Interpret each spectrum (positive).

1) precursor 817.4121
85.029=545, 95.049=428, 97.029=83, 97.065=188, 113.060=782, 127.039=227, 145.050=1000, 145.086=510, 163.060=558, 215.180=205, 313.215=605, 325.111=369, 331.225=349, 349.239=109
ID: Tentative composition C42H66KO13+. This ion alone may not settle the call. Confidence 0.56. RT 5.9 min.
Peak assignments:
- m/z 85.029 C4H5O2+
- m/z 95.049 C6H7O+
- m/z 97.029 C5H5O2+
- m/z 97.065 C6H9O+
- m/z 113.060 C6H9O2+
- m/z 127.039 C6H7O3+
- m/z 145.050 C6H9O4+
- m/z 145.086 C7H13O3+
- m/z 163.060 C6H11O5+
- m/z 215.180 C16H23+
- m/z 331.225 C21H31O3+
- m/z 349.239 C21H33O4+

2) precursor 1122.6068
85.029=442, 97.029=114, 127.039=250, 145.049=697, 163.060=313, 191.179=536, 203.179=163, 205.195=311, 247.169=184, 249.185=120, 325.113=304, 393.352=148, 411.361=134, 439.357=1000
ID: Ion C54H92NO23+, likely [M+NH4]+ of C54H88O23; structure open. Likely class: Prenol lipids. Confidence 0.96. RT 5.5 min.
Ranked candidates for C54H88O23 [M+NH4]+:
- Calenduloside D, CC1(C)CCC2(C(=O)OC3OC(CO)C(O)C(O)C3O)CCC3(C)C(=CCC4C5(C)CCC(OC6OC(CO)C(O)C(OC7OC(CO)C(O)C(O)C7O)C6OC6OC(CO)C(O)C(O)C6O)C(C)(C)C5CCC43C)C2C1, p=18%
- CC1(C)CCC2(C(=O)O)CCC3(C)C(=CCC4C5(C)CCC(OC6OC(CO)C(O)C(OC7OC(CO)C(O)C(OC8OC(CO)C(O)C(O)C8O)C7O)C6OC6OC(CO)C(O)C(O)C6O)C(C)(C)C5CCC43C)C2C1 (in silico), p=5%
- CC1(C)CCC2(C(=O)OC3OC(CO)C(O)C(O)C3OC3OC(CO)C(O)C(O)C3O)CCC3(C)C(=CCC4C5(C)CCC(OC6OC(CO)C(O)C(O)C6OC6OC(CO)C(O)C(O)C6O)C(C)(C)C5CCC43C)C2C1, p=4%
- none of these, p=73%
Peak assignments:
- m/z 85.029 C4H5O2+
- m/z 97.029 C5H5O2+
- m/z 127.039 C6H7O3+
- m/z 145.049 C6H9O4+
- m/z 163.060 C6H11O5+
- m/z 191.179 C14H23+
- m/z 203.179 C15H23+
- m/z 205.195 C15H25+
- m/z 247.169 C16H23O2+
- m/z 249.185 C16H25O2+
- m/z 325.113 C12H21O10+
- m/z 393.352 C29H45+
- m/z 411.361 C29H47O+
- m/z 439.357 C30H47O2+

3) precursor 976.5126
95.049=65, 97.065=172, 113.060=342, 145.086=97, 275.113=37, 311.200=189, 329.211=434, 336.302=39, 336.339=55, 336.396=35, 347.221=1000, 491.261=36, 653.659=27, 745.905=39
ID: Ion C47H78NO20+, likely [M+NH4]+ of C47H74O20; structure open. Confidence 0.84. RT 5.2 min.
Peak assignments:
- m/z 95.049 C6H7O+
- m/z 97.065 C6H9O+
- m/z 113.060 C6H9O2+
- m/z 145.086 C7H13O3+
- m/z 311.200 C21H27O2+
- m/z 329.211 C21H29O3+
- m/z 347.221 C21H31O4+

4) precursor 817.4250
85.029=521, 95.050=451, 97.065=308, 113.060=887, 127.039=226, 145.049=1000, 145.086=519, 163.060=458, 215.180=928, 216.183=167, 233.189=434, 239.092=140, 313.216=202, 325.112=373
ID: Tentative composition C40H65O17+. This ion alone may not settle the call. Confidence 0.64. RT 5.7 min.
Peak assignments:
- m/z 85.029 C4H5O2+
- m/z 95.050 C6H7O+
- m/z 97.065 C6H9O+
- m/z 113.060 C6H9O2+
- m/z 127.039 C6H7O3+
- m/z 145.049 C6H9O4+
- m/z 145.086 C7H13O3+
- m/z 163.060 C6H11O5+
- m/z 215.180 C16H23+
- m/z 233.189 C16H25O+
- m/z 239.092 C12H15O5+
- m/z 313.216 C21H29O2+
- m/z 325.112 C12H21O10+

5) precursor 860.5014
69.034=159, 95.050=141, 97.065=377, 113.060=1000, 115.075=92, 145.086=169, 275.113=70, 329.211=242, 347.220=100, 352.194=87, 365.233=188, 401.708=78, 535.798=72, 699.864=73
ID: Ion C43H74NO16+, likely [M+NH4]+ of C43H70O16; structure open. Confidence 0.72. RT 5.3 min.
Peak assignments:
- m/z 69.034 C4H5O+
- m/z 95.050 C6H7O+
- m/z 97.065 C6H9O+
- m/z 113.060 C6H9O2+
- m/z 115.075 C6H11O2+
- m/z 145.086 C7H13O3+
- m/z 275.113 C12H19O7+
- m/z 329.211 C21H29O3+
- m/z 365.233 C21H33O5+

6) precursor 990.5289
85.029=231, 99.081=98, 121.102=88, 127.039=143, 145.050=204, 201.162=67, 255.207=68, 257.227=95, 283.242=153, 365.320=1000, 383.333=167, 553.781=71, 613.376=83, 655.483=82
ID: Ion C48H80NO20+, likely [M+NH4]+ of C48H76O20; structure open. Confidence 0.72. RT 5.5 min.
Ranked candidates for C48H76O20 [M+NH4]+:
- CC1(C)CCC2(C(=O)OC3OC(COC4OC(CO)C(O)C(O)C4O)C(O)C(OC4OC(CO)C(O)C(O)C4O)C3O)CCC3(C)C(=CCC4C5(C)CCC(O)C(C)(C(=O)O)C5CCC43C)C2C1, p=30%
- CC1(C)CCC2(C(=O)OC3OC(COC4OC(CO)C(O)C(O)C4O)C(O)C(O)C3O)CCC3(C)C(=CCC4C5(C)CCC(OC6OC(CO)C(O)C(O)C6O)C(C)(C(=O)O)C5CCC43C)C2C1, p=11%
- CC1OC(OC2CCC3(C)C(CCC4(C)C3CC=C3C5CC(C)(C(=O)O)CCC5(C(=O)OC5OC(CO)C(O)C(O)C5O)CCC34C)C2(C)CO)C(O)C(OC2OC(CO)C(O)C(O)C2O)C1O, p=4%
- CC1(C)CCC2(C(=O)O)CCC3(C)C(=CCC4C5(C)CC(O)C(OC6OC(CO)C(O)C(OC7OC(CO)C(O)C(OC8OC(C(=O)O)C(O)C(O)C8O)C7O)C6O)C(C)(C)C5CCC43C)C2C1, p=4%
- none of these, p=51%
Peak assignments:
- m/z 85.029 C4H5O2+
- m/z 99.081 C6H11O+
- m/z 121.102 C9H13+
- m/z 127.039 C6H7O3+
- m/z 145.050 C6H9O4+
- m/z 257.227 C19H29+
- m/z 283.242 C21H31+
- m/z 365.320 C27H41+
- m/z 383.333 C27H43O+
- m/z 613.376 C36H53O8+

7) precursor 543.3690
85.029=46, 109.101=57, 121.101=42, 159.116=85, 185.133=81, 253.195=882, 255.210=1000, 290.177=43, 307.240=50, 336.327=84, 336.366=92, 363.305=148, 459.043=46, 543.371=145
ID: Tentative composition C33H51O6+. Confidence 0.64. RT 5.1 min.
Ranked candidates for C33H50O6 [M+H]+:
- CC(=O)OC1CCC2(C)C(CCC3C2CCC2(C)C3CC(OC(C)=O)C2C(C)C2=C(C(C)=O)CC(C)CO2)C1, p=12%
- none of these, p=88%
Peak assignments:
- m/z 85.029 C4H5O2+
- m/z 109.101 C8H13+
- m/z 121.101 C9H13+
- m/z 159.116 C12H15+
- m/z 185.133 C14H17+
- m/z 253.195 C19H25+
- m/z 255.210 C19H27+
- m/z 363.305 C27H39+
- m/z 543.371 precursor

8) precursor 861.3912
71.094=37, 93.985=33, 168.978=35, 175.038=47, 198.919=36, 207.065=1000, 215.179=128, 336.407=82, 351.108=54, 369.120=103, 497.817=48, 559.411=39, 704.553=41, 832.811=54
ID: Tentative composition C44H61O17+. Confidence 0.64. RT 5.5 min.
Peak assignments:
- m/z 207.065 C11H11O4+
- m/z 215.179 C16H23+
- m/z 351.108 C17H19O8+
- m/z 369.120 C17H21O9+

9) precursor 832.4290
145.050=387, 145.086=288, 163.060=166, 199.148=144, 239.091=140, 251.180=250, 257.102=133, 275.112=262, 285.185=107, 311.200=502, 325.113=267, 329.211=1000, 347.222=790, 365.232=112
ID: Tentative composition C40H66NO17+. Confidence 0.62. RT 5.2 min.
Peak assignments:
- m/z 145.050 C6H9O4+
- m/z 145.086 C7H13O3+
- m/z 163.060 C6H11O5+
- m/z 199.148 C15H19+
- m/z 239.091 C12H15O5+
- m/z 251.180 C19H23+
- m/z 257.102 C12H17O6+
- m/z 275.112 C12H19O7+
- m/z 285.185 C19H25O2+
- m/z 311.200 C21H27O2+
- m/z 325.113 C12H21O10+
- m/z 329.211 C21H29O3+
- m/z 347.222 C21H31O4+
- m/z 365.232 C21H33O5+

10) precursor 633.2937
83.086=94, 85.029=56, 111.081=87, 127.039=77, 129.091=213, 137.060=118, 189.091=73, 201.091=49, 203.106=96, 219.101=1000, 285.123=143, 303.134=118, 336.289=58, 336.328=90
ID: Small ions: 129.091 C7H13O2+, 111.081 C7H11O+, 85.029 C4H5O2+, 83.086 C6H11+. No confident formula. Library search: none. RT 5.2 min.

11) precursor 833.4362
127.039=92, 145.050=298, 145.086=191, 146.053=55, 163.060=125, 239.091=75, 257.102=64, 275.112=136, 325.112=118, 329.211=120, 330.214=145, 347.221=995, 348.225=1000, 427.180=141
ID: Ion C40H66NO17+, likely [M+NH4]+ of C40H62O17; structure open. The selected precursor is its M+1 isotope peak. Confidence 0.90. RT 5.8 min.

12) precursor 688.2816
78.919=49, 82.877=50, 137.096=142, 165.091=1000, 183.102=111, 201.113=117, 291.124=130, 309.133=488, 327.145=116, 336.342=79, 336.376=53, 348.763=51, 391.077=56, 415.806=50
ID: Tentative composition C31H46NO16+. Confidence 0.65. RT 5.3 min.
Peak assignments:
- m/z 137.096 C9H13O+
- m/z 165.091 C10H13O2+
- m/z 183.102 C10H15O3+
- m/z 201.113 C10H17O4+
- m/z 291.124 C16H19O5+
- m/z 309.133 C16H21O6+
- m/z 327.145 C16H23O7+

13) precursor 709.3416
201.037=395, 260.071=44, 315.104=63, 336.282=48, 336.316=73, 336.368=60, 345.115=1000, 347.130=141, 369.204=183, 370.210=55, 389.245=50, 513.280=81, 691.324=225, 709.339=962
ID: Tentative composition C34H54NaO14+. Confidence 0.71. RT 5.3 min.
Peak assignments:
- m/z 201.037 C6H10NaO6+
- m/z 315.104 C12H20NaO8+
- m/z 345.115 C13H22NaO9+
- m/z 369.204 C21H30NaO4+
- m/z 389.245 C25H34NaO2+
- m/z 513.280 C28H42NaO7+
- m/z 709.339 precursor

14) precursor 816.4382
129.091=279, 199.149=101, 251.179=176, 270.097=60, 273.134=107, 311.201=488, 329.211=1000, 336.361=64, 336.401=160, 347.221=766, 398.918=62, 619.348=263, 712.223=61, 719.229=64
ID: Ion C40H66NO16+, likely [M+NH4]+ of C40H62O16; structure open. Confidence 0.72. RT 5.4 min.
Peak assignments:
- m/z 129.091 C7H13O2+
- m/z 199.149 C15H19+
- m/z 251.179 C19H23+
- m/z 270.097 C12H16NO6+
- m/z 273.134 C13H21O6+
- m/z 311.201 C21H27O2+
- m/z 329.211 C21H29O3+
- m/z 336.361 C23H46N+
- m/z 347.221 C21H31O4+
- m/z 619.348 C34H51O10+

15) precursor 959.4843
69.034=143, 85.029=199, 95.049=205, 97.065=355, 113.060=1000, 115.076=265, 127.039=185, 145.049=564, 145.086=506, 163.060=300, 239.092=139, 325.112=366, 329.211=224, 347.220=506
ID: Tentative composition C47H75O20+. Likely class: Steroids and steroid derivatives. Confidence 0.83. RT 5.7 min.
Peak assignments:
- m/z 69.034 C4H5O+
- m/z 85.029 C4H5O2+
- m/z 95.049 C6H7O+
- m/z 97.065 C6H9O+
- m/z 113.060 C6H9O2+
- m/z 115.076 C6H11O2+
- m/z 127.039 C6H7O3+
- m/z 145.049 C6H9O4+
- m/z 145.086 C7H13O3+
- m/z 163.060 C6H11O5+
- m/z 239.092 C12H15O5+
- m/z 325.112 C12H21O10+
- m/z 329.211 C21H29O3+

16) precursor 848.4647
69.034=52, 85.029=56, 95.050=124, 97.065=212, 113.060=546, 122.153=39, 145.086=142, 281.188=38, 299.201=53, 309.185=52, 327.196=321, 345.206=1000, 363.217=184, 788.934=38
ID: Ion C41H70NO17+, likely [M+NH4]+ of C41H66O17; structure open. Likely class: Steroids and steroid derivatives. Confidence 0.79. RT 5.4 min.
Ranked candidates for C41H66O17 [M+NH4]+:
- COC1CC(OC2CCC3(O)C(=CCC4(O)C3CC(O)C3(C)C(O)(C(C)=O)CCC43O)C2)OC(C)C1OC1CC(OC)C(OC2OC(C)C(O)C(OC)C2O)C(C)O1, p=12%
- none of these, p=88%
Peak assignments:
- m/z 69.034 C4H5O+
- m/z 85.029 C4H5O2+
- m/z 95.050 C6H7O+
- m/z 97.065 C6H9O+
- m/z 113.060 C6H9O2+
- m/z 145.086 C7H13O3+
- m/z 299.201 C20H27O2+
- m/z 309.185 C21H25O2+
- m/z 327.196 C21H27O3+
- m/z 345.206 C21H29O4+
- m/z 363.217 C21H31O5+

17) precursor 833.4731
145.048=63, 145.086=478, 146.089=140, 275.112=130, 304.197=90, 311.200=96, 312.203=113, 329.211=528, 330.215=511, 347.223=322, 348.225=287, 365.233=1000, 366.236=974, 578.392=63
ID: Ion C41H70NO16+, likely [M+NH4]+ of C41H66O16; structure open. The selected precursor is its M+1 isotope peak. Confidence 0.87. RT 5.4 min.

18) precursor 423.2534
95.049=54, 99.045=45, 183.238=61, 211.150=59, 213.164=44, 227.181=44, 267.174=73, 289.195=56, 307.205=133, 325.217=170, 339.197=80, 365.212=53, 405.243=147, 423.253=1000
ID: Mass differences fit H2O to 405.243. Small ions: 95.049 C6H7O+. No confident formula. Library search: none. RT 5.2 min.

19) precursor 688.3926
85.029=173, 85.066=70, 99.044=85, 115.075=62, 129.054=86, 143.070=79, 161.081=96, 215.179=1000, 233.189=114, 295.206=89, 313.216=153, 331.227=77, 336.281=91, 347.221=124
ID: Small ions: 99.044 C5H7O2+, 85.066 C5H9O+, 85.029 C4H5O2+. Tentative formulas, best first: C34H58NO13+ (88% of fragment height). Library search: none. RT 5.2 min.

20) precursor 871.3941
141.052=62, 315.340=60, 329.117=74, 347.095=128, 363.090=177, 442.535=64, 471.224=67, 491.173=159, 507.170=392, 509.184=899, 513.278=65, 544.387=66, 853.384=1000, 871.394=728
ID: Tentative composition C42H63O19+. This ion alone may not settle the call. Confidence 0.58. RT 5.3 min.
Peak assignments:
- m/z 329.117 C22H17O3+
- m/z 471.224 C23H35O10+
- m/z 507.170 C21H31O14+
- m/z 853.384 C42H61O18+ (H2O lost)
- m/z 871.394 precursor

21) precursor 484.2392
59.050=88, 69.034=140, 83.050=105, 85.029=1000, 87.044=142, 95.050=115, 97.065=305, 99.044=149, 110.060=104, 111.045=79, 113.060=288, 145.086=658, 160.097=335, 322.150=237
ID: Tentative composition C20H38NO12+. Confidence 0.90. RT 5.8 min.
Peak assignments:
- m/z 59.050 C3H7O+
- m/z 69.034 C4H5O+
- m/z 83.050 C5H7O+
- m/z 85.029 C4H5O2+
- m/z 87.044 C4H7O2+
- m/z 95.050 C6H7O+
- m/z 97.065 C6H9O+
- m/z 99.044 C5H7O2+
- m/z 111.045 C6H7O2+
- m/z 113.060 C6H9O2+
- m/z 145.086 C7H13O3+
- m/z 160.097 C7H14NO3+
- m/z 322.150 C13H24NO8+

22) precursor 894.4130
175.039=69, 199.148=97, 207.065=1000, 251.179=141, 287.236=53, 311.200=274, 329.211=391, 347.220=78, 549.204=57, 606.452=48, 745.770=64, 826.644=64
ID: Ion C44H64NO18+, likely [M+NH4]+ of C44H60O18; structure open. Likely class: Steroids and steroid derivatives. Confidence 0.88. RT 5.6 min.
Peak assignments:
- m/z 175.039 C10H7O3+
- m/z 199.148 C15H19+
- m/z 207.065 C11H11O4+
- m/z 251.179 C19H23+
- m/z 287.236 C20H31O+
- m/z 311.200 C21H27O2+
- m/z 329.211 C21H29O3+
- m/z 549.204 C20H37O17+
- m/z 606.452 C39H60NO4+

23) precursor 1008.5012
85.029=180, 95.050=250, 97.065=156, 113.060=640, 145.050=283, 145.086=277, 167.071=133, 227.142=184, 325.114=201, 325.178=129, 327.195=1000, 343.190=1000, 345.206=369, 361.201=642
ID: Ion C47H78NO22+, likely [M+NH4]+ of C47H74O22; structure open. Likely class: Steroids and steroid derivatives. Confidence 0.77. RT 5.8 min.
Peak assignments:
- m/z 85.029 C4H5O2+
- m/z 95.050 C6H7O+
- m/z 97.065 C6H9O+
- m/z 113.060 C6H9O2+
- m/z 145.050 C6H9O4+
- m/z 145.086 C7H13O3+
- m/z 167.071 C9H11O3+
- m/z 227.142 C16H19O+
- m/z 325.114 C12H21O10+
- m/z 325.178 C21H25O3+
- m/z 327.195 C21H27O3+
- m/z 343.190 C21H27O4+
- m/z 345.206 C21H29O4+
- m/z 361.201 C21H29O5+

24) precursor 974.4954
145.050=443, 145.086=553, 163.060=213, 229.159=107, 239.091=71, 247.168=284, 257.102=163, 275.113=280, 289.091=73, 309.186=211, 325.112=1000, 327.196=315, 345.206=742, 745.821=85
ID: Tentative composition C47H76NO20+. Confidence 0.81. RT 5.7 min.
Ranked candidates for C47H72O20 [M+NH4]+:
- Glaucoside H, COC1CC(OC2CC3=CCC4C(=O)OC5COC6(C)OC=C(CCC4C3(C)CC2O)C56)OC(C)C1OC1CC(O)C(OC2CC(OC)C(OC3OC(CO)C(O)C(O)C3O)C(C)O2)C(C)O1, p=17%
- none of these, p=83%
Peak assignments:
- m/z 145.050 C6H9O4+
- m/z 145.086 C7H13O3+
- m/z 163.060 C6H11O5+
- m/z 229.159 C16H21O+
- m/z 239.091 C12H15O5+
- m/z 247.168 C16H23O2+
- m/z 257.102 C12H17O6+
- m/z 275.113 C12H19O7+
- m/z 289.091 C12H17O8+
- m/z 309.186 C21H25O2+
- m/z 325.112 C12H21O10+
- m/z 327.196 C21H27O3+
- m/z 345.206 C21H29O4+

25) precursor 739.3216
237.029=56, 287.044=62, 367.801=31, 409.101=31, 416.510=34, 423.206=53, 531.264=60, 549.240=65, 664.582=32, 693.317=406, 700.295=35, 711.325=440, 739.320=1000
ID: Mass differences fit CO to 711.325, CH2O2 to 693.317. Tentative formulas, best first: C42H47N2O10+ (79% of fragment height). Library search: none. RT 5.7 min.

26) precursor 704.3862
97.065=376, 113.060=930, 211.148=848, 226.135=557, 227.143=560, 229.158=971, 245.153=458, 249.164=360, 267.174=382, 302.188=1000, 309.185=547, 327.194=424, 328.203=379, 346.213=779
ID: Tentative composition C34H58NO14+. Confidence 0.58. RT 5.3 min.
Ranked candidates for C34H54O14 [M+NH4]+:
- COC1CC(C)OC(OC2CCC(C)(O)C(=O)C=CC3OC3C(COC3OC(C)C(O)C(OC)C3OC)C(C)OC(=O)C=CC2C)C1O, p=29%
- COC1CC(C)OC(OCC2C(C)OC(=O)C=CC(C)C(OC3OC(C)C(O)C(OC)C3OC)CCC(C)(O)C(=O)C=CC3OC32)C1O, p=9%
- none of these, p=62%
Peak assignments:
- m/z 97.065 C6H9O+
- m/z 113.060 C6H9O2+
- m/z 211.148 C16H19+
- m/z 226.135 C16H18O+•
- m/z 227.143 C16H19O+
- m/z 229.158 C16H21O+
- m/z 245.153 C16H21O2+
- m/z 249.164 C19H21+
- m/z 267.174 C19H23O+
- m/z 302.188 C19H26O3+•
- m/z 309.185 C21H25O2+
- m/z 327.194 C21H27O3+
- m/z 328.203 C21H28O3+•
- m/z 346.213 C21H30O4+•

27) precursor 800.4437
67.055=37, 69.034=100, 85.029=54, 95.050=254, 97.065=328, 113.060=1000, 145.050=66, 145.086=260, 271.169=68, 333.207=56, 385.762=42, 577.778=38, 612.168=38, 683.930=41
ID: Ion C40H66NO15+, likely [M+NH4]+ of C40H62O15; structure open. Confidence 0.72. RT 5.6 min.
Peak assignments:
- m/z 69.034 C4H5O+
- m/z 85.029 C4H5O2+
- m/z 95.050 C6H7O+
- m/z 97.065 C6H9O+
- m/z 113.060 C6H9O2+
- m/z 145.050 C6H9O4+
- m/z 145.086 C7H13O3+
- m/z 271.169 C18H23O2+
- m/z 333.207 C20H29O4+

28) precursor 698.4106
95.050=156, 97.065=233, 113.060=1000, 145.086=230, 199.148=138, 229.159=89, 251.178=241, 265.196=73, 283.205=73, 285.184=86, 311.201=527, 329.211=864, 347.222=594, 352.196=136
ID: Ion C36H60NO12+, likely [M+NH4]+ of C36H56O12; structure open. Likely class: Steroids and steroid derivatives. Confidence 0.77. RT 5.7 min.
Ranked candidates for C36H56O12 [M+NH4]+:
- COC1CC(OC2CCC3(C)C(CCC4C3CCC3(C)C(C5=CC(=O)OC5)CCC43O)C2)OC(C)C1OC1OC(CO)C(O)C(O)C1O, p=18%
- none of these, p=82%
Peak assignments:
- m/z 95.050 C6H7O+
- m/z 97.065 C6H9O+
- m/z 113.060 C6H9O2+
- m/z 145.086 C7H13O3+
- m/z 199.148 C15H19+
- m/z 229.159 C16H21O+
- m/z 265.196 C20H25+
- m/z 283.205 C20H27O+
- m/z 285.184 C19H25O2+
- m/z 311.201 C21H27O2+
- m/z 329.211 C21H29O3+
- m/z 347.222 C21H31O4+
- m/z 352.196 C15H30NO8+

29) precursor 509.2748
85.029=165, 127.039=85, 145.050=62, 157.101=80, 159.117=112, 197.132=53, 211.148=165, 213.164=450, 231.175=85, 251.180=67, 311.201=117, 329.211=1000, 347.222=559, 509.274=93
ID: Ion C27H41O9+, likely [M+H]+ of C27H40O9; structure open. Confidence 0.83. RT 5.5 min.
Peak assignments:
- m/z 85.029 C4H5O2+
- m/z 127.039 C6H7O3+
- m/z 145.050 C6H9O4+
- m/z 157.101 C12H13+
- m/z 159.117 C12H15+
- m/z 197.132 C15H17+
- m/z 211.148 C16H19+
- m/z 213.164 C16H21+
- m/z 231.175 C16H23O+
- m/z 251.180 C19H23+
- m/z 311.201 C21H27O2+
- m/z 329.211 C21H29O3+
- m/z 347.222 C21H31O4+
- m/z 509.274 precursor

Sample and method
Organism: Pachypodium horombense
Mass spectrometer: Orbitrap Fusion
Material: leaf
Setting: botanical garden, adult live plants
Study: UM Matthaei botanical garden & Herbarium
Keywords: Plant peptides
